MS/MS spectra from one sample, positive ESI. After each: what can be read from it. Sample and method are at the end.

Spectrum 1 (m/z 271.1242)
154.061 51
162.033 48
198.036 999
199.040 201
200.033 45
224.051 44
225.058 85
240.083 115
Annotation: Reads as metal adduct ion. tR 5.4 min.

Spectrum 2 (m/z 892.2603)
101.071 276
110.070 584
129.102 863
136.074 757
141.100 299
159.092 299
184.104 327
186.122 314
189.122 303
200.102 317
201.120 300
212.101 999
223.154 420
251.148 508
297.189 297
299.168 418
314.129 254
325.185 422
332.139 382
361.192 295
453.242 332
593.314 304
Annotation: Low-mass fragments fit 110.070 C5H8N3+, 101.071 C4H9N2O+. Often a marker: 110.070 (histidine immonium); isomers are possible. tR 5.4 min.

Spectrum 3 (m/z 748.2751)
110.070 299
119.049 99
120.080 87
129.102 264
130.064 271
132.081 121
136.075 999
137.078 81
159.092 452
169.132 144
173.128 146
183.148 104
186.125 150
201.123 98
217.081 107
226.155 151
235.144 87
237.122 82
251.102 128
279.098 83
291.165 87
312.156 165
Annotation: Tentative composition C36H42N7O9S+. tR 5.4 min.
Structure candidates for C36H41N7O9S [M+H]+, most likely first: NC(=O)CC(NC(=O)C(CS)NC(=O)C(Cc1c[nH]c2ccccc12)NC(=O)C(N)Cc1ccc(O)cc1)C(=O)NC(Cc1ccc(O)cc1)C(=O)O (in silico) 5%; NC(=O)C(Cc1ccc(O)cc1)NC(=O)C(CC(=O)O)NC(=O)C(Cc1c[nH]c2ccccc12)NC(=O)C(Cc1ccc(O)cc1)NC(=O)C(N)CS (in silico) 4%; NC(=O)CC(N)C(=O)NC(Cc1ccc(O)cc1)C(=O)NC(Cc1c[nH]c2ccccc12)C(=O)NC(CS)C(=O)NC(Cc1ccc(O)cc1)C(=O)O (in silico) 3%; not listed 88%
Fragment ions: 110.070 = C5H8N3+; 119.049 = C8H7O+; 130.064 = C9H8N+; 132.081 = C9H10N+; 136.075 = C8H10NO+; 159.092 = C10H11N2+; 169.132 = C9H17N2O+; 173.128 = C8H17N2O2+; 183.148 = C10H19N2O+; 201.123 = C9H17N2O3+; 226.155 = C11H20N3O2+; 235.144 = C13H19N2O2+; 237.122 = C12H17N2O3+; 291.165 = C11H23N4O5+

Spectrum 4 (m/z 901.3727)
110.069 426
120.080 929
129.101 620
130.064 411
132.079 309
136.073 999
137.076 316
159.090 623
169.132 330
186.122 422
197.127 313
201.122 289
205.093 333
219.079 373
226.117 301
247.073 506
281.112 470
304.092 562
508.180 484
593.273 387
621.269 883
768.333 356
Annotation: No annotation. tR 5.5 min.

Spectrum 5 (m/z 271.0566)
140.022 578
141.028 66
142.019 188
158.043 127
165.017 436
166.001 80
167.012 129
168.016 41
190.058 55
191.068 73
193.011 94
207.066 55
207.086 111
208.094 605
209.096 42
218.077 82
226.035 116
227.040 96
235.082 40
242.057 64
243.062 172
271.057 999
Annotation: Precursor loses CO to 243.062, CH3NO to 226.035. tR 5.7 min.

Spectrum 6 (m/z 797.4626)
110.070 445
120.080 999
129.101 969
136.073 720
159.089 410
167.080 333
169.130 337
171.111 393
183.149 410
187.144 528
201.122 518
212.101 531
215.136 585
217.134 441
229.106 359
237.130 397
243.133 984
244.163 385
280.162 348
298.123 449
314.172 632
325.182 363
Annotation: Not annotated. tR 5.8 min.

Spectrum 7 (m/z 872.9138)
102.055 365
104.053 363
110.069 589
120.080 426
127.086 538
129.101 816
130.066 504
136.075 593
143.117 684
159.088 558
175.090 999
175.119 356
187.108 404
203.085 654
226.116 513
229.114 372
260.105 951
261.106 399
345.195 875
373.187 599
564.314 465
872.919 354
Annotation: Low-mass fragments fit 102.055 C4H8NO2+. tR 5.8 min.

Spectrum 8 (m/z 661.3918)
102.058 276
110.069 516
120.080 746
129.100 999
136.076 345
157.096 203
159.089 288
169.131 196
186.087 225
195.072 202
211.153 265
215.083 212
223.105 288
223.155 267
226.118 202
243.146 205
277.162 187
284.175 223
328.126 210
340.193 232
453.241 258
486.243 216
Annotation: Low-mass fragments fit 136.076 C8H10NO+. Often a marker: 136.076 (tyrosine immonium); isomers are possible. tR 5.8 min.

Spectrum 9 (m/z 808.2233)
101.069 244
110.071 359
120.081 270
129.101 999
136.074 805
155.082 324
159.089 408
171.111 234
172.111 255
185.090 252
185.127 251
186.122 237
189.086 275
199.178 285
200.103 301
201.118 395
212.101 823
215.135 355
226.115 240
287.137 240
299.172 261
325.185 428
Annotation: Low-mass fragments fit 172.111 C12H14N+. tR 5.9 min.

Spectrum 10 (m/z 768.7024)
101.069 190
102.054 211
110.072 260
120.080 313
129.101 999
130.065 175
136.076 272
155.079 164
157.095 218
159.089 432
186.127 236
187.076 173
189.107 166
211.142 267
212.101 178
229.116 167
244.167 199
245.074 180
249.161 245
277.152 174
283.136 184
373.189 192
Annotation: Low-mass fragments fit 136.076 C8H10NO+, 130.065 C9H8N+, 102.054 C4H8NO2+. Often a marker: 136.076 (tyrosine immonium), 130.065 (indole methylene); isomers are possible. tR 5.9 min.

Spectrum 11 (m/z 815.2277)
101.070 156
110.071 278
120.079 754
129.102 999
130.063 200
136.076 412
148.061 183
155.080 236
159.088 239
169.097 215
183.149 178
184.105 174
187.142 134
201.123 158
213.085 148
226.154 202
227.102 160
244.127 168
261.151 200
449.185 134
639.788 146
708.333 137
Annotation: Low-mass fragments fit 136.076 C8H10NO+, 101.070 C4H9N2O+. Often a marker: 136.076 (tyrosine immonium); isomers are possible. tR 5.9 min.

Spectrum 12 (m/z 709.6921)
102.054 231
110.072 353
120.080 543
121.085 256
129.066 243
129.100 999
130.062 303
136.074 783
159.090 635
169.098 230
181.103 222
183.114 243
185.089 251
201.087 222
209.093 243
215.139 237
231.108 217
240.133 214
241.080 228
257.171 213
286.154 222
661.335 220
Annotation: Low-mass fragments fit 159.090 C10H11N2+, 102.054 C4H8NO2+. Often a marker: 159.090 (tryptophan immonium); isomers are possible. Tentative formulas, best first: C48H89N2O+, score 0.11. tR 5.9 min.

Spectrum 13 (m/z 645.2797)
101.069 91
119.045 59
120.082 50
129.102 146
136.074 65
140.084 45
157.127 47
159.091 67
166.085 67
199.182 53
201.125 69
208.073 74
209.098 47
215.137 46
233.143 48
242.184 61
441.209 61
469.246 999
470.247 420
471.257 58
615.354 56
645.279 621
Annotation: Precursor loses C6H8O6 to 469.246. Low-mass fragments fit 159.091 C10H11N2+. tR 5.9 min.

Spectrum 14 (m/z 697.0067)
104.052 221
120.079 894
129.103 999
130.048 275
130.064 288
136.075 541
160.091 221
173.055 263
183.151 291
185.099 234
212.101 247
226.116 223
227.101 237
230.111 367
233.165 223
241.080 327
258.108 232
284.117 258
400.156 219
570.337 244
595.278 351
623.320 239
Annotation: Low-mass fragments fit 130.064 C9H8N+. Often a marker: 130.064 (indole methylene); isomers are possible. tR 5.9 min.

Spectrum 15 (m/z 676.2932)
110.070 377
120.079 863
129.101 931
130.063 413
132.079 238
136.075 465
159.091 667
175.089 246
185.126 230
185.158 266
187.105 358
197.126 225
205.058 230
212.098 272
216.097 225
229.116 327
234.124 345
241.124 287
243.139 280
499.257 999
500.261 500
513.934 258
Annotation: Precursor loses C6H8O6 to 500.261. tR 6.0 min.

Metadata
Sample origin: Homo sapiens
Acquired on: maXis
Study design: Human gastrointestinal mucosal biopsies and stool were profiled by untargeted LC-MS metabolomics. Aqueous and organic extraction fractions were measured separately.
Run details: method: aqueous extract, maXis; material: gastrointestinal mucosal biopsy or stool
Study: Human dataset
Keywords: Human, Gastrointestinal tract
Accession: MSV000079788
